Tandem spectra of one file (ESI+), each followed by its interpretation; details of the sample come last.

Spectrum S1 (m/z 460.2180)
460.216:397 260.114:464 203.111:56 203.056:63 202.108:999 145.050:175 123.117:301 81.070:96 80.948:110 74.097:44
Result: Tentative composition C21H34NO10+. (p = 0.58). Eluted at 1.8 min.
Ranked candidates for C21H33NO10 [M+H]+: CC1(C)CC(OC(=O)CCC(=O)O)CC(C)(C)N1CCOC(=O)CCC(=O)OCC(=O)O (in silico) 0.11; not listed 0.89

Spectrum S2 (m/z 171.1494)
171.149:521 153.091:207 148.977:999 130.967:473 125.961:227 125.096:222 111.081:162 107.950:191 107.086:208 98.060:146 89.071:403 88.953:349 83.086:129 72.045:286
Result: Tentative composition C9H19N2O+. Much of the strong signal is not assigned to this ion. Eluted at 1.8 min.

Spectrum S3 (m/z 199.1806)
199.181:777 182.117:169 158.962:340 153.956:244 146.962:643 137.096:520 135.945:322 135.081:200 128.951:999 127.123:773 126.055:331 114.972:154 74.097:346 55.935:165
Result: Tentative composition C11H23N2O+. Another ion of the same compound would help confirm this. Much of the strong signal is not assigned to this ion. Eluted at 1.8 min.

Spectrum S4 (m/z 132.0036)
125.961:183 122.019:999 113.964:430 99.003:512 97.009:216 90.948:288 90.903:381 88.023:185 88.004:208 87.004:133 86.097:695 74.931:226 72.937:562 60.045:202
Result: No formula scored well. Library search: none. Eluted at 1.8 min.

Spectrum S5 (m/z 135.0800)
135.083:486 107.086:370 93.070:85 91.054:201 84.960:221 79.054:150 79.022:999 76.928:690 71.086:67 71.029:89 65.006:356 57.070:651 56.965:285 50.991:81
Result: Mass differences fit CO to 107.086. Composition C9H11O+; not identified further. A better scan would help confirm this. Much of the strong signal is not assigned to this ion. Eluted at 1.8 min.

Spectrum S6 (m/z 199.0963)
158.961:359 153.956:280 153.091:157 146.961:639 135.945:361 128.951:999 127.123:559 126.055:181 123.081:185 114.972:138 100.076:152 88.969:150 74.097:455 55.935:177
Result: Mass differences fit CH2O2 to 153.091. Likely formula C10H14O4 ([M+H]+, ion C10H15O4+). Much of the strong signal is not assigned to this ion. Eluted at 1.8 min.

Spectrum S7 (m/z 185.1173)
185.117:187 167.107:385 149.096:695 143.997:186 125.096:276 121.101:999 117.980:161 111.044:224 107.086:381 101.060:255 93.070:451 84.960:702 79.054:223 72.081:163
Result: Mass differences fit H2O to 167.107, 2 H2O to 149.096, C2H4O2 to 125.096, CH2O2 + H2O to 121.101. Likely formula C10H16O3 ([M+H]+, ion C10H17O3+). (p = 0.84). Eluted at 1.8 min.
Ranked candidates for C10H16O3 [M+H]+: CC(=O)CCCCC1CCC(=O)O1 (in silico) 0.08; 3-isopropenyl-6-oxoheptanoic acid, C=C(C)C(CCC(C)=O)CC(=O)O 0.08; not listed 0.84

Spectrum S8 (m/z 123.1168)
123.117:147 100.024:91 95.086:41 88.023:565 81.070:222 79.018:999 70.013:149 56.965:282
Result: Mass differences fit C3H6 to 81.070. Tentative composition C9H15+. Much of the strong signal is not assigned to this ion. Eluted at 1.8 min.

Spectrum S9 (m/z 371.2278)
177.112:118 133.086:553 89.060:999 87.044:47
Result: [M+H]+ of C16H34O9, probably Octaethylene glycol, OCCOCCOCCOCCOCCOCCOCCOCCO. (p = 0.73). Eluted at 1.8 min.
Ranked candidates for C16H34O9 [M+H]+: Octaethylene glycol, OCCOCCOCCOCCOCCOCCOCCOCCO 0.73; not listed 0.27

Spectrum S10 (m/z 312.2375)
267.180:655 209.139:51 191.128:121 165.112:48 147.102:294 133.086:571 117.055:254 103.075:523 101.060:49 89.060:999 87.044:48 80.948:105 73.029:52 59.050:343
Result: Mass differences fit C2H7N to 267.180. Tentative composition C14H34NO6+. The call may need more than this one scan. (p = 0.57). Eluted at 1.8 min.

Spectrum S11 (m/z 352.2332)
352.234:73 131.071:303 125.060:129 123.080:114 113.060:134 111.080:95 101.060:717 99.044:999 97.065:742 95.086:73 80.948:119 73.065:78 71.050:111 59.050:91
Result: Likely formula C16H30O7 ([M+NH4]+, ion C16H34NO7+). (p = 0.81). Eluted at 1.8 min.

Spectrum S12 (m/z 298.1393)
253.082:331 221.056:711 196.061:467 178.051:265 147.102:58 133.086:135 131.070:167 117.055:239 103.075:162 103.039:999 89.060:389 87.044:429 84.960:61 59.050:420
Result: Mass differences fit C2H7N to 253.082. Fragments with one fitting formula: 103.039 C4H7O3+, 87.044 C4H7O2+, 59.050 C3H7O+. Candidate ion formulas, none certain: C13H20N3O5+, score 0.60. Top candidate: [M+H]+ of C13H19N3O5. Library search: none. Eluted at 1.8 min.

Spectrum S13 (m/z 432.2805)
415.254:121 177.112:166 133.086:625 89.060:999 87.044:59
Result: Mass differences fit NH3 to 415.254. [M+NH4]+ of C18H38O10, probably Nonaethylene glycol, OCCOCCOCCOCCOCCOCCOCCOCCOCCO. (p = 0.88). Eluted at 1.9 min.
Ranked candidates for C18H38O10 [M+NH4]+: Nonaethylene glycol, OCCOCCOCCOCCOCCOCCOCCOCCOCCO 0.88; not listed 0.12

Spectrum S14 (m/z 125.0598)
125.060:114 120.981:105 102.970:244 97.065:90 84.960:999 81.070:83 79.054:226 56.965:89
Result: Mass differences fit CH2O2 to 79.054. Composition C7H9O2+; not identified further. Possibly formed in the source. Much of the strong signal is not assigned to this ion. Eluted at 1.9 min.

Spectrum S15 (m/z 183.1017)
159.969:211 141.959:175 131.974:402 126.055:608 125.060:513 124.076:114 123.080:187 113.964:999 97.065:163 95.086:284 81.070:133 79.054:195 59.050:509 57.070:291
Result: Mass differences fit C2H4O2 to 123.080. Likely formula C10H14O3 ([M+H]+, ion C10H15O3+). Much of the strong signal is not assigned to this ion. Eluted at 1.9 min.

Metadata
Source given for the study: environmental samples
MS platform: Q Exactive
Preparation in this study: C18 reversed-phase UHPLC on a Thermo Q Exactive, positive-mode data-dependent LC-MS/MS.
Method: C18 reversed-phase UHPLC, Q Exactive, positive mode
Dataset: EMP 500 Metabolomics
